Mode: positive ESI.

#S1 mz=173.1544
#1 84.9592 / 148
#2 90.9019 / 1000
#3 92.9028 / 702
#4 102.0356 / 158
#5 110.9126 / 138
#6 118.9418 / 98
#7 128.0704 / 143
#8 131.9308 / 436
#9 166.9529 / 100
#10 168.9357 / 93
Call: Tentative composition C10H21O2+. This scan alone may not settle the call. Some main peaks are unassigned, so the spectrum may be mixed. Elutes at 354 s.

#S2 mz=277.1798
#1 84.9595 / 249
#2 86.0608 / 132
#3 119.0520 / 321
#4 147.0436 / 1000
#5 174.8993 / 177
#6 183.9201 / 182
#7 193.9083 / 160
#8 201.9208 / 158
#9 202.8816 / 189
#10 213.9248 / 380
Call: The ion is C17H25O3+. Some main peaks are unassigned, so the spectrum may be mixed. Elutes at 365 s.

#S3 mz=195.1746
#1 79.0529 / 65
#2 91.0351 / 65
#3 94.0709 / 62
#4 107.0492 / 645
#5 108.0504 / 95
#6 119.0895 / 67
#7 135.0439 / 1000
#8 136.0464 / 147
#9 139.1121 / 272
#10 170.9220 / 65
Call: Tentative composition C13H23O+. Some main peaks are unassigned, so the spectrum may be mixed. Elutes at 373 s.

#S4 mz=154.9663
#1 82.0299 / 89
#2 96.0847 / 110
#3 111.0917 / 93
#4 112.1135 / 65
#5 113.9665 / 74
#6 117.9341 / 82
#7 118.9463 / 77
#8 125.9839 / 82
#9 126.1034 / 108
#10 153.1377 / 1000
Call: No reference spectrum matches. Formula: undetermined. Elutes at 343 s.

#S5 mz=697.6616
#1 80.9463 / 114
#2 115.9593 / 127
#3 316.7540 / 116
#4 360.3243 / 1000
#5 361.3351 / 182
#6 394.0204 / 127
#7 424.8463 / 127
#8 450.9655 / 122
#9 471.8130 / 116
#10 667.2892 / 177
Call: Tentative composition C44H86N2NaO2+. This scan alone may not settle the call. Elutes at 384 s.

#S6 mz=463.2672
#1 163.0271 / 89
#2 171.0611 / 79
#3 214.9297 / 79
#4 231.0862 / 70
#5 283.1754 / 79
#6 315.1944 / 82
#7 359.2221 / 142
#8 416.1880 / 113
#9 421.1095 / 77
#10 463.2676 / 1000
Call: Tentative composition C24H40NaO7+. Elutes at 391 s.

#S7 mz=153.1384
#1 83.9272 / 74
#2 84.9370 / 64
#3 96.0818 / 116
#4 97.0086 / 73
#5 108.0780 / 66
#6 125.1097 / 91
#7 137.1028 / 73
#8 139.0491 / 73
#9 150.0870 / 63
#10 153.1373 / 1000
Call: Tentative composition C9H17N2+. Elutes at 354 s.

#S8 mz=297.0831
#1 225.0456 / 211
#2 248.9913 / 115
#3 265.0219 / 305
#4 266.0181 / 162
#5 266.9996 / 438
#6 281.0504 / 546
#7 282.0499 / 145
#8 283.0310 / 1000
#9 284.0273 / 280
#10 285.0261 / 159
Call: Likely siloxane background ion. This scan alone may not settle the call. Elutes at 360 s.

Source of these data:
Acquired on: maXis
Run type: blank
Method: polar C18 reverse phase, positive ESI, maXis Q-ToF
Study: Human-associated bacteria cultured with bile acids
